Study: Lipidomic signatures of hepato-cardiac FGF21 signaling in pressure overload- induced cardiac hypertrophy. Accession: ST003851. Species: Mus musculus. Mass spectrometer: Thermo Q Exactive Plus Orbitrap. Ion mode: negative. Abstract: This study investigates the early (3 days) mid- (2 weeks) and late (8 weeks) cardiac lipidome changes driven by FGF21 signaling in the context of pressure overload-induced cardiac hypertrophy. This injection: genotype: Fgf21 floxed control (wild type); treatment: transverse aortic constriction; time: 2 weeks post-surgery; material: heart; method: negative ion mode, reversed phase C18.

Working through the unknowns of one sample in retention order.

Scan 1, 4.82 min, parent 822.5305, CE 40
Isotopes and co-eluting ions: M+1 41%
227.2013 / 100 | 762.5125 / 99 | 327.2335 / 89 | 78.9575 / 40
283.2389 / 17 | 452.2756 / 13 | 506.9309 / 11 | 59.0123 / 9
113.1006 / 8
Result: A weak lead: PC 36:6, C44H76NO8P, [M+HCOO]-.
Annotated peaks: m/z 227.2013 C14H27O2- | m/z 327.2335 C22H31O2-

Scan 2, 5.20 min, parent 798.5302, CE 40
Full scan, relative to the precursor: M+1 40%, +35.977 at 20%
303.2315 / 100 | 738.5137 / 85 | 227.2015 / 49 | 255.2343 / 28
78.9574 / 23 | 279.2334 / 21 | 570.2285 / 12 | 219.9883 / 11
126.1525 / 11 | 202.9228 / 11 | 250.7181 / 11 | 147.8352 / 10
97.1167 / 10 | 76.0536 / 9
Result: Ion formula C43H77NO10P-; adduct and structure open.

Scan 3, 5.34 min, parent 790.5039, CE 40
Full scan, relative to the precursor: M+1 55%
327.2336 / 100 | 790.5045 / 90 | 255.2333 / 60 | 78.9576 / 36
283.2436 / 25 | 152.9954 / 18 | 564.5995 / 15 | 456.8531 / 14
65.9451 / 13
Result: C44H73NO9P-; most likely C44H74NO9P as [M-H]-. No structure assigned. Class: Glycerophospholipids.
Annotated peaks: m/z 152.9954 C3H6O5P- | m/z 255.2333 C16H31O2- | m/z 283.2436 C21H31- | m/z 327.2336 C22H31O2- | m/z 790.5045 precursor
Ranked candidates for C44H74NO9P [M-H]-: CCC=CCC=CCC=CCC=CCC=CCC=CCCC(=O)OC(COC(=O)CCCCCCCCCCCCCCC)COP(=O)(O)OCCNC=O (in silico), p=0.09 | CCC=CCC=CCC=CCC=CCC=CCC=CCCC(=O)OCC(COP(=O)(O)OCCNC(=O)CCCCCCCCCCCCC)OC(=O)CC, p=0.03 | none of these, p=0.88

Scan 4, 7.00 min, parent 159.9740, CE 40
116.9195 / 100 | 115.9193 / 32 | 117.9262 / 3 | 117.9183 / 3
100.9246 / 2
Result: Likely inorganic or metal-containing ion.

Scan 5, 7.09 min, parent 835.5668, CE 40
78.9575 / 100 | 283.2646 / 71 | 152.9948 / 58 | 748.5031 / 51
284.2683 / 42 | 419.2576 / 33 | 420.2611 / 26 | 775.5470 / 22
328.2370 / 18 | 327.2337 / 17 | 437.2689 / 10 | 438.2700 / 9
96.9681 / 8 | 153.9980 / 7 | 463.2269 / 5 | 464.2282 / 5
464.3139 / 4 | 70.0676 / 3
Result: Ion formula C47H81NO9P-; adduct and structure open. Class: Glycerophospholipids. The selected precursor is its M+1 isotope peak. The spectrum may be mixed.

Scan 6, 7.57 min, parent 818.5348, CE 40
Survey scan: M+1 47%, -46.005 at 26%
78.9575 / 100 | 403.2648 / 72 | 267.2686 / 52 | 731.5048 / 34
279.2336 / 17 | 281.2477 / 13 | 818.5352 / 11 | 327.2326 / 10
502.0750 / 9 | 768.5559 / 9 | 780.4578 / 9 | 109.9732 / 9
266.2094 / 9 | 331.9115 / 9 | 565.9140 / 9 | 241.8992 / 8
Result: Ion formula probably C46H77NO9P-. Class: Glycerophospholipids. Another ion of the same compound would help confirm this.
Annotated peaks: m/z 267.2686 C18H35O- | m/z 279.2336 C18H31O2- | m/z 281.2477 C18H33O2- | m/z 327.2326 C22H31O2- | m/z 403.2648 C28H35O2- | m/z 818.5352 precursor

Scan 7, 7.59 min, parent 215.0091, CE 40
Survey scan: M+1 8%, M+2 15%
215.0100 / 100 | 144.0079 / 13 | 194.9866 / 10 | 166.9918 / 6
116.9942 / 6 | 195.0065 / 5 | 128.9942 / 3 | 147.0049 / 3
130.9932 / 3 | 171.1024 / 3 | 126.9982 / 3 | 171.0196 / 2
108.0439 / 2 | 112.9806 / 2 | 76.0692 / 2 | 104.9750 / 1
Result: Precursor loses CO2 to 171.0196.

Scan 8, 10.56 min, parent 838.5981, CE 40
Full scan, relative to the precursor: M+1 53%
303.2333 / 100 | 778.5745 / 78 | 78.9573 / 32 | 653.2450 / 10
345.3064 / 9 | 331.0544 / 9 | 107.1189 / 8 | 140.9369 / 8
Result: Probably PC O-38:5, C46H84NO7P, as [M+HCOO]-.
Annotated peaks: m/z 303.2333 C20H31O2- | m/z 778.5745 C45H81NO7P- loss of C2H4O2

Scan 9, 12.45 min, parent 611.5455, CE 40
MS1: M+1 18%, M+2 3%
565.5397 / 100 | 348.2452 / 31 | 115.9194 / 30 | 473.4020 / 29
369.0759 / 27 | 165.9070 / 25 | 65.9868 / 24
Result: Likely inorganic or metal-containing ion.

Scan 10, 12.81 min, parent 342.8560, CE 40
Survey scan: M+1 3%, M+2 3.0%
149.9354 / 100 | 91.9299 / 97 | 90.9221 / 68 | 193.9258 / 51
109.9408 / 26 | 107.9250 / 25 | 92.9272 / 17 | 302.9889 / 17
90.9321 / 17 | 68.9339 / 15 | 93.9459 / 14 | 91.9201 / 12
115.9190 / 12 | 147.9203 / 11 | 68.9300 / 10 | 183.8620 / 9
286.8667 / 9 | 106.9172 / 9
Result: Likely inorganic or metal-containing ion.

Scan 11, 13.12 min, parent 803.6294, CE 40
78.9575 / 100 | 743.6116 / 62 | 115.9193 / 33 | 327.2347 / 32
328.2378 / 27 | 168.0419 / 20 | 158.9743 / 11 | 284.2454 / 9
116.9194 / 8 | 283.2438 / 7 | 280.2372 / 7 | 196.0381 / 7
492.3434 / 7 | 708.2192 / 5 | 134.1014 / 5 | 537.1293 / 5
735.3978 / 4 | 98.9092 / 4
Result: Ion formula C44H88N2O8P-; adduct and structure open. The spectrum may be mixed.

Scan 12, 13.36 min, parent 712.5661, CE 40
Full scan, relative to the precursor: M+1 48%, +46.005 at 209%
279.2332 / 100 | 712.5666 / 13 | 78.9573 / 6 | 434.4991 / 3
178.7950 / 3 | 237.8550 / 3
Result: Ion formula probably C41H79NO6P-. Another ion of the same compound would help confirm this.
Annotated peaks: m/z 279.2332 C18H31O2- | m/z 712.5666 precursor

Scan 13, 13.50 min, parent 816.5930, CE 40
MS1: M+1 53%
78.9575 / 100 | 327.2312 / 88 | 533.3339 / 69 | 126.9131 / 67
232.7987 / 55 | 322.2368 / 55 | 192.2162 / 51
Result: Ion formula probably C48H83NO7P-. Some main peaks are unassigned, so the spectrum may be mixed.

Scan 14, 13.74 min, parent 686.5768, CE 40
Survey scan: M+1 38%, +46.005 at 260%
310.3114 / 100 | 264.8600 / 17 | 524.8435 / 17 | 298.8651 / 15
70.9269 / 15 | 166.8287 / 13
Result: Likely inorganic or metal-containing ion.

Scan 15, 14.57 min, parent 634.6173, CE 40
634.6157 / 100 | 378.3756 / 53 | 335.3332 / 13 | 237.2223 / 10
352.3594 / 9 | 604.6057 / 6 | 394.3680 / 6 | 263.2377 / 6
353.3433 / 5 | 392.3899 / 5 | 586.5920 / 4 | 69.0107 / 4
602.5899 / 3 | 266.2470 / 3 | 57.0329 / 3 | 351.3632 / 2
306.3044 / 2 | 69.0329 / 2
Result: Ion formula C41H80NO3-; adduct and structure open. The spectrum may be mixed.
